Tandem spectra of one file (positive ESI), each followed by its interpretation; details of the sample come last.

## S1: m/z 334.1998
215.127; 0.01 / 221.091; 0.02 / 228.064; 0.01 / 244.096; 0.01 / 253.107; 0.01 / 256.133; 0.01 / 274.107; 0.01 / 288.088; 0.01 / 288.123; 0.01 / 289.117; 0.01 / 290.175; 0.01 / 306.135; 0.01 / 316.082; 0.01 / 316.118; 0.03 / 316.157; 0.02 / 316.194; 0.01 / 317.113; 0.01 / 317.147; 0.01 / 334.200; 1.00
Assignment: Tentative composition C19H28NO4+. Eluted at 218 s.

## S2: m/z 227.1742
96.082; 0.02 / 100.113; 0.08 / 114.091; 0.03 = C6H12NO+ (loss of C6H11NO) / 163.075; 0.01 / 167.070; 0.03 / 181.086; 0.03 / 181.102; 0.01 / 199.074; 0.01 / 199.111; 0.02 / 209.080; 0.01 / 209.096; 0.01 / 209.164; 0.20 = C12H21N2O+ (loss of H2O) / 210.112; 0.01 / 227.175; 1.00 = precursor
Assignment: Ion C12H23N2O2+, likely [M+H]+ of C12H22N2O2; structure open. A better scan would help confirm this. Eluted at 220 s.
Candidates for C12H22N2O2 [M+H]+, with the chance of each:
1,8-diazacyclotetradeca-7,14-diene-7,14-diol, OC1=NCCCCCC(O)=NCCCCC1, p=0.38
1,8-diazacyclotetradecane-2,7-dione, O=C1CCCCC(=O)NCCCCCCN1, p=0.10
6-(3,4,5,6-tetrahydro-2H-azepin-7-ylamino)hexanoic acid, O=C(O)CCCCCNC1=NCCCCC1, p=0.05
not listed, p=0.47

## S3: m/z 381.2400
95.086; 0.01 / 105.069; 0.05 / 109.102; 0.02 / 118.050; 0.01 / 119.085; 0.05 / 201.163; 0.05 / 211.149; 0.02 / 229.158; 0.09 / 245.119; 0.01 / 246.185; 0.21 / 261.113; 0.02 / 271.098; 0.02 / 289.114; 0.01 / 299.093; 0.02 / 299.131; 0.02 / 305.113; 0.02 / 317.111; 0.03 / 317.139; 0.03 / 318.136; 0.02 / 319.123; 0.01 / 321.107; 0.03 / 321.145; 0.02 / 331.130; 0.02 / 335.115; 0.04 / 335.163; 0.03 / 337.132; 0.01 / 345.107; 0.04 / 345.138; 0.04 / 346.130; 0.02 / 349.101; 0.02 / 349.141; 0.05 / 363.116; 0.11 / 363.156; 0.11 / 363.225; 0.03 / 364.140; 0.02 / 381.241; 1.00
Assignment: By mass alone: 119.085 C9H11+, 118.050 C4H8NO3+, 105.069 C8H9+. Eluted at 226 s.

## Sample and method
Source given for the study: environmental samples
Mass spectrometer: LTQ Orbitrap Elite
Sample metadata: material: bulk seawater dissolved organic matter; extract: solid phase extraction, PPL 200 mg
Title: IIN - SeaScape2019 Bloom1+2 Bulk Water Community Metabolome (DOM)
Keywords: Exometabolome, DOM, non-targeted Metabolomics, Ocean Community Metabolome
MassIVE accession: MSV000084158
